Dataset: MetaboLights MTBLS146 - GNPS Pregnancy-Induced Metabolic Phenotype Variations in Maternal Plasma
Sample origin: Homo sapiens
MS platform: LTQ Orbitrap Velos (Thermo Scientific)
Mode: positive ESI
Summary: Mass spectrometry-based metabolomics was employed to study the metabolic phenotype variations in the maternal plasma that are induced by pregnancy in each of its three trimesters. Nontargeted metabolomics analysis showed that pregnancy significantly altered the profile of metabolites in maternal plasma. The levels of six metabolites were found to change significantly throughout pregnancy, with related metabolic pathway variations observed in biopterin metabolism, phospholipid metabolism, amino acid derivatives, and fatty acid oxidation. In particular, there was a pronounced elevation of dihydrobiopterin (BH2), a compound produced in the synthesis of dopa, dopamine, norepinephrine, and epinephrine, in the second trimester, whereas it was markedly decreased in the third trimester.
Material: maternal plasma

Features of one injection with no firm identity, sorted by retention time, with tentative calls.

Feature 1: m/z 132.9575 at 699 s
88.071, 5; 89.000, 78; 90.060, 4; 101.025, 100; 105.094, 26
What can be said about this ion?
Reads as inorganic or metal-containing ion. A better scan would help confirm this. Confidence 0.70.

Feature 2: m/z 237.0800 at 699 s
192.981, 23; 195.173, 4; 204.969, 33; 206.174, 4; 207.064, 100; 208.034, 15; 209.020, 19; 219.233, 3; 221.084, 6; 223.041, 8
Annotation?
Reads as siloxane background ion. A better scan would help confirm this. Confidence 0.91.

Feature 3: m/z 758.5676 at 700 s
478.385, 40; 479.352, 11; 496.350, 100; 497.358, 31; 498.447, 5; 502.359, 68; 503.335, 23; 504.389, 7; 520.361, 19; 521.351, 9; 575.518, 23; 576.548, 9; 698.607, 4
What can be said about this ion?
Tentative composition C42H81NO8P+. A better scan would help confirm this. Confidence 0.72.
Assigned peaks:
- 497.358 C25H54O7P+

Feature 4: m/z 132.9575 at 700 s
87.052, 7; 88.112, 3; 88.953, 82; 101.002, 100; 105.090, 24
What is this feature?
Reads as inorganic or metal-containing ion. A better scan would help confirm this. Confidence 0.70.

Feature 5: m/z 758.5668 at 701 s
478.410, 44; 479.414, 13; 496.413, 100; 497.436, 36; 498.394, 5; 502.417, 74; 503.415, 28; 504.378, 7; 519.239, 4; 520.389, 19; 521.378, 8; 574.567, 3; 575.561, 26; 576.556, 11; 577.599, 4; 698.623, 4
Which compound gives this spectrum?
Tentative composition C42H81NO8P+. A better scan would help confirm this. Confidence 0.76.
Assigned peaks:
- 576.556 C41H70N+
- 504.378 C27H55NO5P+
- 498.394 C25H57NO6P+
- 496.413 C26H59NO5P+

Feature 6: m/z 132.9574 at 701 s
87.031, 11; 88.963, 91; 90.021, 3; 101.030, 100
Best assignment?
Reads as inorganic or metal-containing ion. A better scan would help confirm this. Confidence 0.73.

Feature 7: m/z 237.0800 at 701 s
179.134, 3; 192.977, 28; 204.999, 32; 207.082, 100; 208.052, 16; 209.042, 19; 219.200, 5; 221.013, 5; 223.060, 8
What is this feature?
Reads as siloxane background ion. A better scan would help confirm this. Confidence 0.89.

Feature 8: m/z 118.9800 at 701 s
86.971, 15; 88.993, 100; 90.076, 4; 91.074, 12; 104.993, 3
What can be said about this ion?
Reads as inorganic or metal-containing ion. A better scan would help confirm this. Confidence 0.78.

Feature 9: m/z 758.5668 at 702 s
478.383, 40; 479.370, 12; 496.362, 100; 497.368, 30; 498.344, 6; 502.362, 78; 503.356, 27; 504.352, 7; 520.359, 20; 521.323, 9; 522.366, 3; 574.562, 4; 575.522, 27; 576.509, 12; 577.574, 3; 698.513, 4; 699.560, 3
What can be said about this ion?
Tentative composition C42H81NO8P+. A better scan would help confirm this.

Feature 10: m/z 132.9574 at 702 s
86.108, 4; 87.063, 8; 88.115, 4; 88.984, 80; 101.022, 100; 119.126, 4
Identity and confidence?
Reads as inorganic or metal-containing ion. A better scan would help confirm this. Confidence 0.58.

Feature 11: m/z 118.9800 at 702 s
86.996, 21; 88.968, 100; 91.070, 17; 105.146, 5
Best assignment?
Reads as inorganic or metal-containing ion. A better scan would help confirm this. Confidence 0.78.

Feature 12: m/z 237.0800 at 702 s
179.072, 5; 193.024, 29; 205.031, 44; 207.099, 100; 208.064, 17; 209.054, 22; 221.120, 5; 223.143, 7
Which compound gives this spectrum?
Reads as siloxane background ion. A better scan would help confirm this. Confidence 0.89.

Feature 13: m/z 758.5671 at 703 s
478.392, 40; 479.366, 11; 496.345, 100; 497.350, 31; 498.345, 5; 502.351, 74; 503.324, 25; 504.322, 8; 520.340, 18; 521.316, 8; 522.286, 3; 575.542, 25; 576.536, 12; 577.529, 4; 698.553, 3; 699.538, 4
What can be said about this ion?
Tentative composition C42H81NO8P+. A better scan would help confirm this. Confidence 0.75.
Assigned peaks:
- 699.538 C40H76O7P+ loss of C2H5NO
- 576.536 C37H70NO3+
- 575.542 C38H71O3+
- 520.340 C26H51NO7P+
- 502.351 C23H53NO8P+
- 496.345 C24H51NO7P+
- 479.366 C29H52O3P+
- 478.392 C29H52NO4+

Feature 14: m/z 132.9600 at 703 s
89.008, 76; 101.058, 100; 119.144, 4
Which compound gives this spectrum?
Reads as inorganic or metal-containing ion. A better scan would help confirm this. Confidence 0.78.

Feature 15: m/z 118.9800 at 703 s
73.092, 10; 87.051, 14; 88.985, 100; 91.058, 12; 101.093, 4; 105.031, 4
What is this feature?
Reads as inorganic or metal-containing ion. A better scan would help confirm this. Confidence 0.78.

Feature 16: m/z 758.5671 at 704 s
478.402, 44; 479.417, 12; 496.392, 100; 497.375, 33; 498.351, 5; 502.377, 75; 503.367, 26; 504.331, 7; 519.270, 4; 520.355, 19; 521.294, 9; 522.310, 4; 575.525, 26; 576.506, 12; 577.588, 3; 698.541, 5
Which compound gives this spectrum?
Tentative composition C42H81NO8P+. A better scan would help confirm this. Confidence 0.74.
Assigned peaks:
- 698.541 C40H77NO6P+ loss of C2H4O2
- 498.351 C24H53NO7P+
- 497.375 C29H54O4P+
- 496.392 C29H55NO3P+
- 478.402 C26H57NO4P+
